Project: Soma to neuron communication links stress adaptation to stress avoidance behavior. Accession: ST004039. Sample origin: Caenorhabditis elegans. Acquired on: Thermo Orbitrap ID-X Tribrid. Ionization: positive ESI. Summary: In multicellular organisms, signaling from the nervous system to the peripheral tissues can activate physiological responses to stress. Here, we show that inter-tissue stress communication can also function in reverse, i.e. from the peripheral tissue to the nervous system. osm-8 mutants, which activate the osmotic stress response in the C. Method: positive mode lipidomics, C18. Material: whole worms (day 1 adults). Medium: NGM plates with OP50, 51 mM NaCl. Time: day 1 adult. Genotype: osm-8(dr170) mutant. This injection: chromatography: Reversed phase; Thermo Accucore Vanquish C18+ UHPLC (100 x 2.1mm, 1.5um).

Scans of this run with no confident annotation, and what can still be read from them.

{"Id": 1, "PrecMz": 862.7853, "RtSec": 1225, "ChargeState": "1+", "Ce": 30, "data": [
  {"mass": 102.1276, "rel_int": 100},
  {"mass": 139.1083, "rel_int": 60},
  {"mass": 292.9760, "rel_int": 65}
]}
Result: Composition C54H104NO6+; not identified further.

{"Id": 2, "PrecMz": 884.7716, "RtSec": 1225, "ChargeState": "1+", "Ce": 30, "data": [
  {"mass": 93.0700, "rel_int": 61, "ann": "C7H9+"},
  {"mass": 95.0853, "rel_int": 100, "ann": "C7H11+"},
  {"mass": 135.1181, "rel_int": 54},
  {"mass": 166.9473, "rel_int": 56},
  {"mass": 561.4734, "rel_int": 81, "ann": "C35H63NO4+•"},
  {"mass": 562.4929, "rel_int": 62, "ann": "C36H66O4+•"},
  {"mass": 588.5068, "rel_int": 52}
]}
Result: Ion formula probably C56H102NO6+. This scan alone may not settle the call. Confidence 0.82.

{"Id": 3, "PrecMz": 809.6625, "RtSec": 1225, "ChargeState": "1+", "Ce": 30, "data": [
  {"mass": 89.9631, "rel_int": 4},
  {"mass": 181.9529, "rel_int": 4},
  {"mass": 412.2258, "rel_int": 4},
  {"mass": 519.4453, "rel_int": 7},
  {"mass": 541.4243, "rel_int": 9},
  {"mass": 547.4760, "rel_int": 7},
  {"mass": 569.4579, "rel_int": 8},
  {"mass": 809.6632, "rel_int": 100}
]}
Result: Composition C50H90NaO6+; not identified further. This ion alone may not settle the call.

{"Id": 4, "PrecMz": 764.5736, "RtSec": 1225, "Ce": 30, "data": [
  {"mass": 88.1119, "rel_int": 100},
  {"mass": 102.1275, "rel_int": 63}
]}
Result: Low-mass fragments fit 102.1275 C6H16N+, 88.1119 C5H14N+. The spectrum may be mixed.

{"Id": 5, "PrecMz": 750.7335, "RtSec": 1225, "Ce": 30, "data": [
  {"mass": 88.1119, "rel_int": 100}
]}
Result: Ion formula probably C48H96NO4+. This scan alone may not settle the call. Confidence 0.84. The spectrum may be mixed.

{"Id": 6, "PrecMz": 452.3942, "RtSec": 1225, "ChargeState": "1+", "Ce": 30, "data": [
  {"mass": 88.1122, "rel_int": 55},
  {"mass": 89.0596, "rel_int": 70},
  {"mass": 128.0374, "rel_int": 29},
  {"mass": 133.0857, "rel_int": 100},
  {"mass": 239.1484, "rel_int": 39, "ann": "C10H23O6+"}
]}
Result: Ion formula probably C24H54NO6+. Confidence 0.62.

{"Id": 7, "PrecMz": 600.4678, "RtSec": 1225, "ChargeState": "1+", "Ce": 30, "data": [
  {"mass": 88.1122, "rel_int": 18},
  {"mass": 89.0598, "rel_int": 80, "ann": "C4H9O2+"},
  {"mass": 133.0858, "rel_int": 100, "ann": "C6H13O3+"},
  {"mass": 133.0967, "rel_int": 13},
  {"mass": 177.1122, "rel_int": 26, "ann": "C8H17O4+"},
  {"mass": 189.8466, "rel_int": 13}
]}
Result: Likely Polidocanol, CCCCCCCCCCCCOCCOCCOCCOCCOCCOCCOCCOCCOCCO or a close isomer (C30H62O10, [M+NH4]+). Likely class: Organooxygen compounds. Confidence 0.85.
Chance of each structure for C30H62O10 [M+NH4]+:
  85% Polidocanol, CCCCCCCCCCCCOCCOCCOCCOCCOCCOCCOCCOCCOCCO
  15% not listed

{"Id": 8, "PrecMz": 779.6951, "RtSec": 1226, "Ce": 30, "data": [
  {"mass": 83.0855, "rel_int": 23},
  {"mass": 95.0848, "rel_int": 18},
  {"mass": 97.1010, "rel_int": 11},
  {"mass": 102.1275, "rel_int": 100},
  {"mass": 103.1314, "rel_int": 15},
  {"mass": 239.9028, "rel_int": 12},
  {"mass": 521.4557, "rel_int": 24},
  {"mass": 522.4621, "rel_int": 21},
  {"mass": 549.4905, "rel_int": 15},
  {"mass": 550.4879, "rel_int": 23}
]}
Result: Composition C48H92NO6+; not identified further. Likely class: Glycerolipids. The selected precursor is its M+1 isotope peak. Confidence 0.90. The spectrum may be mixed.

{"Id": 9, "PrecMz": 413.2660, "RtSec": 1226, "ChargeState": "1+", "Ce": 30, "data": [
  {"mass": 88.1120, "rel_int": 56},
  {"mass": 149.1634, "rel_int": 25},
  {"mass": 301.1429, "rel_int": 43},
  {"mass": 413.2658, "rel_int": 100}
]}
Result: Ion formula probably C24H38NaO4+. This scan alone may not settle the call.

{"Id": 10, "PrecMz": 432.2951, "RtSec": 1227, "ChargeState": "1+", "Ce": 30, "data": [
  {"mass": 74.0964, "rel_int": 17, "ann": "C4H12N+"},
  {"mass": 88.1119, "rel_int": 100, "ann": "C5H14N+"},
  {"mass": 102.1274, "rel_int": 32, "ann": "C6H16N+"},
  {"mass": 159.0655, "rel_int": 19, "ann": "C7H11O4+"},
  {"mass": 211.9591, "rel_int": 10},
  {"mass": 266.9594, "rel_int": 10},
  {"mass": 355.2835, "rel_int": 15, "ann": "C21H39O4+"}
]}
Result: Ion formula probably C22H42NO7+. Confidence 0.72. The spectrum may be mixed.
Chance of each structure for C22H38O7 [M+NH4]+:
  14% Ascorbyl palmitate, CCCCCCCCCCCCCCCC(=O)OCC(O)C1OC(=O)C(O)=C1O
  86% not listed

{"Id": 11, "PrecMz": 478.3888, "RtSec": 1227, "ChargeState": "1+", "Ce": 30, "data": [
  {"mass": 88.1118, "rel_int": 100, "ann": "C5H14N+"}
]}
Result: Composition C29H52NO4+; not identified further. Likely class: Steroids and steroid derivatives. This scan alone may not settle the call. Confidence 0.91.

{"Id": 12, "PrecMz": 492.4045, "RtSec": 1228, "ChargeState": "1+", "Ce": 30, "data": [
  {"mass": 88.1118, "rel_int": 7, "ann": "C5H14N+"},
  {"mass": 102.1275, "rel_int": 100, "ann": "C6H16N+"}
]}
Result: Ion formula probably C30H54NO4+. Confidence 0.72.

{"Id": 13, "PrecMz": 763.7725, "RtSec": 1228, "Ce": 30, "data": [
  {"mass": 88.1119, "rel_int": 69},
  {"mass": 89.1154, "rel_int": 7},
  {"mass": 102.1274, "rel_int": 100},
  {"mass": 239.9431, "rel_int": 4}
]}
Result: Ion formula probably C50H100NO3+. The selected precursor is its M+1 isotope peak. Confidence 0.83.

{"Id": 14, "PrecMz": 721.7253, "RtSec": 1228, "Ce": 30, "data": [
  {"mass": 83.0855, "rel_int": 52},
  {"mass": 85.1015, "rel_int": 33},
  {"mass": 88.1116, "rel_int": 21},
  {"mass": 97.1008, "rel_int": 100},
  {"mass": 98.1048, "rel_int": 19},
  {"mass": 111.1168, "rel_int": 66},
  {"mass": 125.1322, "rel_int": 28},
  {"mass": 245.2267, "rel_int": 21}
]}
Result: Likely the lipid Cer 47:0;O3 (C47H95NO4, [M+H-H2O]+). The selected precursor is its M+1 isotope peak. Confidence 0.70. The spectrum may be mixed.

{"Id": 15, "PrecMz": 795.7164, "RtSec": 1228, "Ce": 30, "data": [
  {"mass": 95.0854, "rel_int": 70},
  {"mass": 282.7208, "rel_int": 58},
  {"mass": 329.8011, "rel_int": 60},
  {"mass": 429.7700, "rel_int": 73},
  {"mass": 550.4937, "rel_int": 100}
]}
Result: Ion formula probably C48H95N2O6+. This ion alone may not settle the call. Much of the strong signal is not assigned to this ion.
